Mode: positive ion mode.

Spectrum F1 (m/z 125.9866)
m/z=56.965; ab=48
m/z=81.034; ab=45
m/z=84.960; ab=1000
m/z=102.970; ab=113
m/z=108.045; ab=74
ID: Reads as calcium adduct ion (CaC3H4NO2+). Retention 0.1 min.

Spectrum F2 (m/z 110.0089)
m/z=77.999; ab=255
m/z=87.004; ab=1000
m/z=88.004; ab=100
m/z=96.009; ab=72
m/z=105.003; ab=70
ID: Reads as magnesium adduct ion (MgC3H4NO2+). Retention 0.1 min.

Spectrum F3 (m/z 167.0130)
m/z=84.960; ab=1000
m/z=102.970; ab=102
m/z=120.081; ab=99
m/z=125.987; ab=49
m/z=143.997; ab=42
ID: Reads as calcium adduct ion (CaC5H7N2O2+). Retention 0.1 min.

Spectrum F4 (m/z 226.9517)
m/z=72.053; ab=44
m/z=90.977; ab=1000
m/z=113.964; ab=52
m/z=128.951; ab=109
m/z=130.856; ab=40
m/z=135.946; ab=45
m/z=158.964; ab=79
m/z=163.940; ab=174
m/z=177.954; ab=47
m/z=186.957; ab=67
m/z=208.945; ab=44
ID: Likely inorganic or metal-containing ion. Retention 0.1 min.

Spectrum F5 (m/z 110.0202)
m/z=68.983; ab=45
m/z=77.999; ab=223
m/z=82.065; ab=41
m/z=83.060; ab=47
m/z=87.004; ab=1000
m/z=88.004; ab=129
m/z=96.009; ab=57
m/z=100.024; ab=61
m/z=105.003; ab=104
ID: Reads as magnesium adduct ion (MgC2H4N3O+). Retention 0.1 min.

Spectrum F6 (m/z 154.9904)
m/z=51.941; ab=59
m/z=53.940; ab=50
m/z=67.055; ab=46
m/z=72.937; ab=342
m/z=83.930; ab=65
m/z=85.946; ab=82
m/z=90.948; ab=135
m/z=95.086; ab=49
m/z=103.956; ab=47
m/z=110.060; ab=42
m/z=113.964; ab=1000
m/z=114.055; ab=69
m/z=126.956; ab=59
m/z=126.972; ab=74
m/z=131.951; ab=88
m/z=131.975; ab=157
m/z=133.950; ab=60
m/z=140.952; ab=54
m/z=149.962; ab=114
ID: Likely inorganic or metal-containing ion. Retention 0.2 min.

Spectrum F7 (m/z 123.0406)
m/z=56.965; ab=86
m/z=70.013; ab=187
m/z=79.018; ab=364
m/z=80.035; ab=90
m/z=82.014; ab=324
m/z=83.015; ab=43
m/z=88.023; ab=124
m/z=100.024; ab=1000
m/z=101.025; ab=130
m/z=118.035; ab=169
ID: Reads as magnesium adduct ion (MgC4H7N2O+). A better scan would help confirm this. Retention 0.2 min.

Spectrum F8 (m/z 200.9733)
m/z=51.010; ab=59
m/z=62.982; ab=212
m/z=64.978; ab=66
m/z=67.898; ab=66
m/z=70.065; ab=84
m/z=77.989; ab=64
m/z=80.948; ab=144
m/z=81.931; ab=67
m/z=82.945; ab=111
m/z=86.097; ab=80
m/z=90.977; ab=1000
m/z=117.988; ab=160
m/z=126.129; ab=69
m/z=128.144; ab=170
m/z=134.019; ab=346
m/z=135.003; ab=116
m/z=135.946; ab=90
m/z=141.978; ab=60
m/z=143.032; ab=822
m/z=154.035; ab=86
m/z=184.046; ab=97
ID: Not annotated. Retention 0.2 min.

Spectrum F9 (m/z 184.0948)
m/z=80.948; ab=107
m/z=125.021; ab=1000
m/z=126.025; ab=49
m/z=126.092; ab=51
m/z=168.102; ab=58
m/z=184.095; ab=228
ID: Tentative composition C7H15NNaO3+. Retention 0.2 min.
Peak formulas, by exact mass: 125.021: C4H6NaO3+ | 126.092: C7H12NO+ | 184.095: precursor

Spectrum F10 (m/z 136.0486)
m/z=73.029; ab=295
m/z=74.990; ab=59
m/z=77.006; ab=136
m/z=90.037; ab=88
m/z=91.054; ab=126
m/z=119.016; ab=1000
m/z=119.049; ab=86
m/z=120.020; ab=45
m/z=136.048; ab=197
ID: Fragments with one fitting formula: 73.029 C3H5O2+. Retention 0.3 min.

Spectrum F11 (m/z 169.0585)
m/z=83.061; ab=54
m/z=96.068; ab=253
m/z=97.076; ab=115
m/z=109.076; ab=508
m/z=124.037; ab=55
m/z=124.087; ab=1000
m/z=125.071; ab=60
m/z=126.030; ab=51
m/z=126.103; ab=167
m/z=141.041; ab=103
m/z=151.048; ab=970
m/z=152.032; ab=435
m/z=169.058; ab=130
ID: Composition C5H10N2NaO3+; not identified further. Retention 0.3 min.

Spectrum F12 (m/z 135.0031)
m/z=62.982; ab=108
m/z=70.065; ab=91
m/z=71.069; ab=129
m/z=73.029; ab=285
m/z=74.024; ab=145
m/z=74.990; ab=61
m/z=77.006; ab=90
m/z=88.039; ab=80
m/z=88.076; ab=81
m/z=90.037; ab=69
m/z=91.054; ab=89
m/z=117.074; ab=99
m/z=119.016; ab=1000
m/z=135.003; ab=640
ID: No confident match or formula. Retention 0.3 min.

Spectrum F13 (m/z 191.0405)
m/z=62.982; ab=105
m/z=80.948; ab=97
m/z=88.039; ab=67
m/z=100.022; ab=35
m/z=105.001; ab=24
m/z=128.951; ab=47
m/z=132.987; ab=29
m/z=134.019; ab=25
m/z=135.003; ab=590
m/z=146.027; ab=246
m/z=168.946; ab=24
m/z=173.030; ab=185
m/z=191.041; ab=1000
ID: Neutral losses: H2O to 173.030. Retention 0.3 min.

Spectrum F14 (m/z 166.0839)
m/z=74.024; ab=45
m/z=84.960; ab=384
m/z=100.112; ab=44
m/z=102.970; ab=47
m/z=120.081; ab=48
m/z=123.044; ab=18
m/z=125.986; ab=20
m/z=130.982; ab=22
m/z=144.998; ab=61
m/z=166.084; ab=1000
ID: Composition C7H13NNaO2+; not identified further. This ion alone may not settle the call. Retention 0.3 min.

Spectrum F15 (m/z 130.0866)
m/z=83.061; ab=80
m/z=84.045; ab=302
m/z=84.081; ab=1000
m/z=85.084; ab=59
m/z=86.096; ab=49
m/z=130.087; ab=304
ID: Tentatively Pipecolic acid, O=C(O)C1CCCCN1 (C6H11NO2, [M+H]+). Retention 0.3 min.
Peak formulas, by exact mass: 84.045: C4H6NO+ | 84.081: C5H10N+ | 86.096: C5H12N+ | 130.087: precursor
Possible structures for C6H11NO2 [M+H]+ (probability): Pipecolic acid, O=C(O)C1CCCCN1: 0.69 | not listed: 0.31

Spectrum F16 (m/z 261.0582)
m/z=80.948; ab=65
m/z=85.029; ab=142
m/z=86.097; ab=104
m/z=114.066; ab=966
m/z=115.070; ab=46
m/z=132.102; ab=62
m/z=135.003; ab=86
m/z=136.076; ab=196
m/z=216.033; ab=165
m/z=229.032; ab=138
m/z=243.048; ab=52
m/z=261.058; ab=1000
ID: Neutral losses: CH4O to 229.032. Fragments with one fitting formula: 114.066 C4H8N3O+, 85.029 C4H5O2+. Retention 0.4 min.

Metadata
Organism: Homo sapiens
Acquired on: Q Exactive
Study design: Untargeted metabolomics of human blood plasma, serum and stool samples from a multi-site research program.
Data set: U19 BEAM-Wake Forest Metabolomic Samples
Tags: Serum, Plasma, Fecal
